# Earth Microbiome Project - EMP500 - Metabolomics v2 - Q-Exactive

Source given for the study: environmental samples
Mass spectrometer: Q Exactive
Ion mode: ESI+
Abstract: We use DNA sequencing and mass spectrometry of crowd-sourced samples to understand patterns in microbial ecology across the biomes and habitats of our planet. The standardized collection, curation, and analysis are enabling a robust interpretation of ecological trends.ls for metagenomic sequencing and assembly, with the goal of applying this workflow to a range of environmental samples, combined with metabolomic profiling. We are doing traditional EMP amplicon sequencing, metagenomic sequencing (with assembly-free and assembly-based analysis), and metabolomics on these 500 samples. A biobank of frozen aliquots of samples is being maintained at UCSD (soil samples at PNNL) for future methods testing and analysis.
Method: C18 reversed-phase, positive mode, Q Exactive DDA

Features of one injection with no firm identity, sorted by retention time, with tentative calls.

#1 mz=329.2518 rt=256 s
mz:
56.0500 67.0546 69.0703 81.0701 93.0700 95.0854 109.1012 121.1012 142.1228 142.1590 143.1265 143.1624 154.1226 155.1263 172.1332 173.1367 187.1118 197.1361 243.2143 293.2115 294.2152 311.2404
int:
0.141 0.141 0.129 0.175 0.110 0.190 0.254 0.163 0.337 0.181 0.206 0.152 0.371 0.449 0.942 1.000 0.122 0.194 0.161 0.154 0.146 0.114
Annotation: Best ion formula, uncertain: C18H34NO4+. What was isolated is the M+1 isotope of that ion. Estimated probability 0.52.

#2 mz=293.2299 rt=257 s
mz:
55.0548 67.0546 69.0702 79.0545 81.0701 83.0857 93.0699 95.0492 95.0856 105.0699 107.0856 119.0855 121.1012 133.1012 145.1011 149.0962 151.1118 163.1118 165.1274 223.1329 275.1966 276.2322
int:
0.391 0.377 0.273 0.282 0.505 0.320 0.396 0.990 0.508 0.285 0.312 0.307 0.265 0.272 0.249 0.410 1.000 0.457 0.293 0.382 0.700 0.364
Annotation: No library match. Formula: undetermined. By mass alone: 133.1012 C10H13+, 119.0855 C9H11+, 107.0856 C8H11+, 105.0699 C8H9+, 95.0856 C7H11+, 93.0699 C7H9+, 83.0857 C6H11+, 81.0701 C6H9+, 79.0545 C6H7+, 69.0702 C5H9+, 67.0546 C5H7+.

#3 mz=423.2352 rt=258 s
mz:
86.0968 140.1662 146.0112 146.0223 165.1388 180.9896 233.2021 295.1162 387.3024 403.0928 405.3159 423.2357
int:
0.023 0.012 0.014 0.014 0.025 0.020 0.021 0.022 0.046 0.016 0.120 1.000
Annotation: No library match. Formula: undetermined. By mass alone: 165.1388 C10H17N2+, 86.0968 C5H12N+.

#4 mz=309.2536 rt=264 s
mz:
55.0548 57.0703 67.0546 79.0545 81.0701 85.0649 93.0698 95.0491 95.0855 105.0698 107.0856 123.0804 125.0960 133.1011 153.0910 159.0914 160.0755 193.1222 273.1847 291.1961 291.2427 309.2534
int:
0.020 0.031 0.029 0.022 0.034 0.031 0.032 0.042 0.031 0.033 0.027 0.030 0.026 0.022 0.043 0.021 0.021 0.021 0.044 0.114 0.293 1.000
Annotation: Best ion formula, uncertain: C18H33N2O2+. Estimated probability 0.65.
Peaks: 309.2534 precursor | 291.2427 C18H31N2O+ (loss of H2O) | 193.1222 C12H17O2+ | 160.0755 C10H10NO+ | 159.0914 C10H11N2+ | 153.0910 C9H13O2+ | 133.1011 C10H13+ | 125.0960 C8H13O+ | 123.0804 C8H11O+ | 107.0856 C8H11+ | 105.0698 C8H9+ | 95.0855 C7H11+ | 95.0491 C6H7O+ | 93.0698 C7H9+ | 85.0649 C5H9O+ | 81.0701 C6H9+ | 79.0545 C6H7+ | 67.0546 C5H7+ | 57.0703 C4H9+ | 55.0548 C4H7+

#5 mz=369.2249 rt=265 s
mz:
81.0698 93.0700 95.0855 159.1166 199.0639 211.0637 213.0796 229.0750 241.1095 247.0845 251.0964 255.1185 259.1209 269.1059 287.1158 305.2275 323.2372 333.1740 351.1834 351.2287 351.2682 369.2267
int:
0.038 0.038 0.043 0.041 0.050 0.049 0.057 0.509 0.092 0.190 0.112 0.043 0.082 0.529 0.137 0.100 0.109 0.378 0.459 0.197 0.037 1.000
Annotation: Best ion formula, uncertain: C18H34NaO6+. The call may need more than this one scan. Much of the strong signal is not assigned to this ion.

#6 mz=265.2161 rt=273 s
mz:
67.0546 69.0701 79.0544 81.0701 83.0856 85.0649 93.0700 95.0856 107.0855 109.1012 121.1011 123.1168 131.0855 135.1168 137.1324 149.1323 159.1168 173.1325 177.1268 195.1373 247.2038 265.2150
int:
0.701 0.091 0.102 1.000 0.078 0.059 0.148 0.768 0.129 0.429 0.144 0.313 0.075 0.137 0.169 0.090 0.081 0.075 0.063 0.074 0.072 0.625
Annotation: Tentatively the lipid FA 16:3 methyl ester (C17H28O2, [M+H]+). Estimated probability 0.57.
Peaks: 265.2150 precursor | 195.1373 C12H19O2+ (loss of C5H10) | 177.1268 C12H17O+ (loss of C5H12O) | 149.1323 C11H17+ | 137.1324 C10H17+ | 135.1168 C10H15+ | 131.0855 C10H11+ | 123.1168 C9H15+ | 109.1012 C8H13+ | 107.0855 C8H11+ | 95.0856 C7H11+ | 93.0700 C7H9+ | 85.0649 C5H9O+ | 83.0856 C6H11+ | 81.0701 C6H9+ | 79.0544 C6H7+ | 69.0701 C5H9+ | 67.0546 C5H7+

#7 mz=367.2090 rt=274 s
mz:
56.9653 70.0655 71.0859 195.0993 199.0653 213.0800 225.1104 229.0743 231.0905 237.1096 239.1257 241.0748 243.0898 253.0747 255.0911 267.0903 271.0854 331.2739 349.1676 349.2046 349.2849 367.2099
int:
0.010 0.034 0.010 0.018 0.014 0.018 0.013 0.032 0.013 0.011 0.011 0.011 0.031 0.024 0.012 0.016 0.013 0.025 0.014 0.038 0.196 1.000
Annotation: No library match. Formula: undetermined. By mass alone: 71.0859 C5H11+, 70.0655 C4H8N+.

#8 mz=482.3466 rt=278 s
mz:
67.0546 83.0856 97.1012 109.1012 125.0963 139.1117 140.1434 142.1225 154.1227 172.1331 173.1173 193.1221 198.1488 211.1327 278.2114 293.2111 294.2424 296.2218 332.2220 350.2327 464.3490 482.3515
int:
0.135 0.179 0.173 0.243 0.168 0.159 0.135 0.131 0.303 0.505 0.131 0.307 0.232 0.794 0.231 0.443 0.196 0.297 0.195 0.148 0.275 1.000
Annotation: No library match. Ranked ion formulas (unconfirmed): C27H48NO6+ (90% of fragment height). By mass alone: 173.1173 C9H17O3+, 172.1331 C9H18NO2+, 154.1227 C9H16NO+, 142.1225 C8H16NO+, 140.1434 C9H18N+, 139.1117 C9H15O+, 125.0963 C8H13O+, 109.1012 C8H13+, 97.1012 C7H13+, 83.0856 C6H11+, 67.0546 C5H7+.

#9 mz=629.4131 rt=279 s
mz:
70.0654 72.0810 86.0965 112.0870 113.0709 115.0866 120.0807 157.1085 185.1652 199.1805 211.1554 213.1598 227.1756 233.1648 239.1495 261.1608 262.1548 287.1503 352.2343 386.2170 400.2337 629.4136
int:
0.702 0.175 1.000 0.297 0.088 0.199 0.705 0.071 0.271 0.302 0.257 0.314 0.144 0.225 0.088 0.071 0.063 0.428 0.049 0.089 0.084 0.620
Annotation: [M+H]+ of C32H52N8O5; a weak lead is Plactin C, CCC(C)C1NC(=O)C(CC(C)C)NC(=O)C(C(C)C)NC(=O)C(CCCNC(=N)N)NC(=O)C(Cc2ccccc2)NC1=O or something close to it. Likely class: Carboxylic acids and derivatives. Estimated probability 0.52.
Peaks: 629.4136 precursor | 400.2337 C21H30N5O3+ | 352.2343 C17H30N5O3+ | 287.1503 C15H19N4O2+ | 262.1548 C14H20N3O2+ | 261.1608 C15H21N2O2+ | 239.1495 C11H19N4O2+ | 233.1648 C14H21N2O+ | 227.1756 C12H23N2O2+ | 213.1598 C11H21N2O2+ | 211.1554 C10H19N4O+ | 199.1805 C11H23N2O+ | 185.1652 C10H21N2O+ | 157.1085 C6H13N4O+ | 120.0807 C8H10N+ | 115.0866 C5H11N2O+ | 113.0709 C5H9N2O+ | 112.0870 C5H10N3+ | 86.0965 C5H12N+ | 72.0810 C4H10N+ | 70.0654 C4H8N+
Chance of each structure for C32H52N8O5 [M+H]+: 0.32 Plactin C, CCC(C)C1NC(=O)C(CC(C)C)NC(=O)C(C(C)C)NC(=O)C(CCCNC(=N)N)NC(=O)C(Cc2ccccc2)NC1=O | 0.04 CC(C)CC1NC(=O)C(Cc2ccccc2)NC(=O)C(CCCNC(=N)N)NC(=O)C(C(C)C)NC(=O)C(CC(C)C)NC1=O (in silico) | 0.64 something else

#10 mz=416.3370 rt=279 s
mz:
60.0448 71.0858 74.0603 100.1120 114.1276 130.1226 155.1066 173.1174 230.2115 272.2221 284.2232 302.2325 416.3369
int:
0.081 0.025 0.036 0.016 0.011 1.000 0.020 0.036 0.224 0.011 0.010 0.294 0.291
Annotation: Best ion formula, uncertain: C23H46NO5+. A better scan would help confirm this. Estimated probability 0.78.
Peaks: 416.3369 precursor | 302.2325 C16H32NO4+ | 230.2115 C13H28NO2+ | 130.1226 C7H16NO+ | 60.0448 C2H6NO+

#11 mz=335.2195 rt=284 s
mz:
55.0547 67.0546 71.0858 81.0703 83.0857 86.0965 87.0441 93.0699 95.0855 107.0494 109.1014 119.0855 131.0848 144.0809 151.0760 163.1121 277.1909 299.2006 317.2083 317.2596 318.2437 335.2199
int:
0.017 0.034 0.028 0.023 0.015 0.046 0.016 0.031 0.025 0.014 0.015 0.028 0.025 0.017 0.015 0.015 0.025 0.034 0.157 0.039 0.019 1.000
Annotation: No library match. Formula: undetermined. Mass differences fit H2O to 317.2083. By mass alone: 144.0809 C10H10N+, 119.0855 C9H11+, 109.1014 C8H13+, 107.0494 C7H7O+, 95.0855 C7H11+, 93.0699 C7H9+, 87.0441 C4H7O2+, 86.0965 C5H12N+, 83.0857 C6H11+, 81.0703 C6H9+, 71.0858 C5H11+, 67.0546 C5H7+.

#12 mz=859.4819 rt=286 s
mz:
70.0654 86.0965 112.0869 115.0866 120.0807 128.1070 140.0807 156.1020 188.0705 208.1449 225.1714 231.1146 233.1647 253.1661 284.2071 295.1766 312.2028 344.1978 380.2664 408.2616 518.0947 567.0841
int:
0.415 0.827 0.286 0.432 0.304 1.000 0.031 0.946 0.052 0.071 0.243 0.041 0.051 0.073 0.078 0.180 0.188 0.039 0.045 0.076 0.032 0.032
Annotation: [M+H]+ of C44H62N10O8; a weak lead is Malpinin A, CC=C(NC(=O)C(Cc1ccccc1)NC(=O)C(CC(C)C)NC(=O)C(CCCNC(=N)N)NC(=O)C(CC(C)C)NC(C)=O)C(=O)NC(Cc1c[nH]c2ccccc12)C(=O)O or something close to it. Likely class: Carboxylic acids and derivatives. Estimated probability 0.52.
Peaks: 380.2664 C19H34N5O3+ | 312.2028 C14H26N5O3+ | 295.1766 C14H23N4O3+ | 253.1661 C12H21N4O2+ | 233.1647 C14H21N2O+ | 225.1714 C11H21N4O+ | 208.1449 C11H18N3O+ | 188.0705 C11H10NO2+ | 156.1020 C8H14NO2+ | 128.1070 C7H14NO+ | 120.0807 C8H10N+ | 115.0866 C5H11N2O+ | 112.0869 C5H10N3+ | 86.0965 C5H12N+ | 70.0654 C4H8N+
Chance of each structure for C44H62N10O8 [M+H]+: 0.39 Malpinin A, CC=C(NC(=O)C(Cc1ccccc1)NC(=O)C(CC(C)C)NC(=O)C(CCCNC(=N)N)NC(=O)C(CC(C)C)NC(C)=O)C(=O)NC(Cc1c[nH]c2ccccc12)C(=O)O | 0.61 something else

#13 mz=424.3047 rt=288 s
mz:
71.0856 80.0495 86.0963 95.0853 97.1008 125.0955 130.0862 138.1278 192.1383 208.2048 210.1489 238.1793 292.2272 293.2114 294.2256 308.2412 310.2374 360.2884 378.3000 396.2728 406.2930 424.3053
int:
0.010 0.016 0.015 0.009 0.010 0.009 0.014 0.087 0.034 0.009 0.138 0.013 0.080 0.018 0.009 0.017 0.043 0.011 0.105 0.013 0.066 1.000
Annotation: Likely formula C24H41NO5 ([M+H]+, ion C24H42NO5+). Estimated probability 0.79.
Peaks: 424.3053 precursor | 378.3000 C23H40NO3+ (loss of CH2O2) | 310.2374 C18H32NO3+ | 293.2114 C18H29O3+ | 292.2272 C18H30NO2+ | 238.1793 C14H24NO2+ | 210.1489 C12H20NO2+ | 192.1383 C12H18NO+ | 138.1278 C9H16N+ | 130.0862 C6H12NO2+ | 125.0955 C8H13O+ | 97.1008 C7H13+ | 95.0853 C7H11+ | 86.0963 C5H12N+ | 80.0495 C5H6N+ | 71.0856 C5H11+

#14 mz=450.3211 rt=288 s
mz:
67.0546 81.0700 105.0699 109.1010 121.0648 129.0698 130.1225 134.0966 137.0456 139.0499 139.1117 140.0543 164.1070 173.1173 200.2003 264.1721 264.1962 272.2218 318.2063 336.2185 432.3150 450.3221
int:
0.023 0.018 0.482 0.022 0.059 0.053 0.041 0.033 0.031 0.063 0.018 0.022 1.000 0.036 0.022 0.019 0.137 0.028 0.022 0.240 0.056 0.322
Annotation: Likely formula C26H43NO5 ([M+H]+, ion C26H44NO5+). A better scan would help confirm this. Estimated probability 0.76.
Peaks: 450.3221 precursor | 264.1962 C16H26NO2+ | 164.1070 C10H14NO+ | 130.1225 C7H16NO+ | 129.0698 C10H9+ | 121.0648 C8H9O+ | 105.0699 C8H9+

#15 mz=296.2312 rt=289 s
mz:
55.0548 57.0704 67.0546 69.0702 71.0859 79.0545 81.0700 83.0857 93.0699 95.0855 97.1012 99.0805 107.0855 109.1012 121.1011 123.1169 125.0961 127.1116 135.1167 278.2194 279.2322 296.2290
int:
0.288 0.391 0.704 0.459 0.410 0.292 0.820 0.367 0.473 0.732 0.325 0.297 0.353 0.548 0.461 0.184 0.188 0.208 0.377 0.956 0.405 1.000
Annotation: Best ion formula, uncertain: C18H31O3+. What was isolated is the M+1 isotope of that ion. Estimated probability 0.65.
